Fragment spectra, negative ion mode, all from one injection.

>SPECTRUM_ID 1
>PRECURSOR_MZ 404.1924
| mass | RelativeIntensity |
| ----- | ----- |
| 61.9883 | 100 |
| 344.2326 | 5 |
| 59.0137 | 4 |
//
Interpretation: Tentative composition C18H30NO9-. Estimated probability 0.72. Collision energy 27.5.

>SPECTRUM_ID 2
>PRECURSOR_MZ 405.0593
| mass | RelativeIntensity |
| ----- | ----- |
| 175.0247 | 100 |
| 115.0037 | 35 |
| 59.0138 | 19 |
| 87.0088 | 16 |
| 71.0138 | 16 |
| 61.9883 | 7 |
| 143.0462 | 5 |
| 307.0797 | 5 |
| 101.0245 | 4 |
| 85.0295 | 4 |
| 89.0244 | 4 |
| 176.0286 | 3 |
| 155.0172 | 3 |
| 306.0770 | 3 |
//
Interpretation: Fragments with one fitting formula: 115.0037 C4H3O4-, 87.0088 C3H3O3-, 71.0138 C3H3O2-, 59.0138 C2H3O2-. Formula: undetermined. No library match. Collision energy 27.5.

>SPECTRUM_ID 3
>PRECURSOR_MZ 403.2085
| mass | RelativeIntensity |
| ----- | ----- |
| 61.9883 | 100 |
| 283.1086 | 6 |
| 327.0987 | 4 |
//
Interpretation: Tentative composition C18H31N2O8-. Estimated probability 0.83. Collision energy 27.5.

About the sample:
Study organism: Melia azedarach
Instrument: Q Exactive
Project: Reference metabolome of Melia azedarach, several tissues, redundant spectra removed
